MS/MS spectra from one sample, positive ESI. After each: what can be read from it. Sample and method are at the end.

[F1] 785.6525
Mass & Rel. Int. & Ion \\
184.074 & 100 & C5H15NO4P+ \\
185.078 & 11 &  \\
-> Likely formula C45H89N2O6P ([M+H]+, ion C45H90N2O6P+). (p = 0.90). It comes off at 7.1 min.

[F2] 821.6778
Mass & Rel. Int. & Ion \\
763.601 & 100 & C41H84N2O8P+ (C4H10 lost) \\
184.073 & 22 & C5H15NO4P+ \\
762.598 & 8 & C42H85NO8P+ (C3H9N lost) \\
-> Tentative composition C45H94N2O8P+. (p = 0.59). It comes off at 7.4 min.

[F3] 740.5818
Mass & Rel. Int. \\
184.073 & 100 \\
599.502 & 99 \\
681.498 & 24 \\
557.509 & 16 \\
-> Formula candidates: C46H78NO6+, score 0.21. It comes off at 6.3 min.

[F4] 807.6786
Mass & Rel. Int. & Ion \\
807.674 & 100 &  \\
645.537 & 51 & C40H71NO5+• \\
747.500 & 14 &  \\
184.073 & 13 & C9H12O4+• \\
747.595 & 9 &  \\
59.063 & 6 &  \\
748.555 & 5 &  \\
646.543 & 4 & C40H72NO5+ \\
748.597 & 4 &  \\
624.571 & 4 &  \\
-> Tentative composition C48H91N2O7+. This ion alone may not settle the call. (p = 0.54). It comes off at 8.6 min.

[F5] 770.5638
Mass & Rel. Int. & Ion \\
184.074 & 100 & C5H15NO4P+ \\
629.548 & 70 & C41H73O4+ \\
-> Tentative composition C43H81NO8P+. (p = 0.82). It comes off at 7.3 min.

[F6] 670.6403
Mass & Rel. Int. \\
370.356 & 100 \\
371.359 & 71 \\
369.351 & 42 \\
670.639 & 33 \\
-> Tentative composition C45H82NO2+. The selected precursor is its M+2 isotope peak. It comes off at 11.0 min.

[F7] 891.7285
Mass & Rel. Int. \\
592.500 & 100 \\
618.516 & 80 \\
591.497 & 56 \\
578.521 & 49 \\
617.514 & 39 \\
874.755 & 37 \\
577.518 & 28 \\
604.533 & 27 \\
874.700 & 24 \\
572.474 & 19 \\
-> The ion is C57H96NO6+. The selected precursor is its M+1 isotope peak. It comes off at 9.6 min.

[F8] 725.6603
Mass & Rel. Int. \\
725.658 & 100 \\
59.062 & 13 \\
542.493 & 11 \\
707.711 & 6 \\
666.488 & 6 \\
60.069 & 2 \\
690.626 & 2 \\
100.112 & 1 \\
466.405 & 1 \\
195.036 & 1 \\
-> Losses from the precursor: H2O + NH3 to 690.626. Small ions: 100.112 C6H14N+. It comes off at 9.6 min.

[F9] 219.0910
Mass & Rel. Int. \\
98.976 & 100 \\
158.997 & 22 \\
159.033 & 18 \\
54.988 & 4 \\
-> Reads as metal adduct ion. (p = 0.71). It comes off at 16.3 min.

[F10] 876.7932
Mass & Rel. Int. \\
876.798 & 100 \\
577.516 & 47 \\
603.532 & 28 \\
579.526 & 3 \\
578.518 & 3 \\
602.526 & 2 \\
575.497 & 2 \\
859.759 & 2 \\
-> Tentative composition C55H106NO6+. This scan alone may not settle the call. It comes off at 12.0 min.

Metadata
Species: Homo sapiens
Material: fasted plasma
Method: positive mode QTOF
Clinical group: bipolar disorder (type I)
Dataset: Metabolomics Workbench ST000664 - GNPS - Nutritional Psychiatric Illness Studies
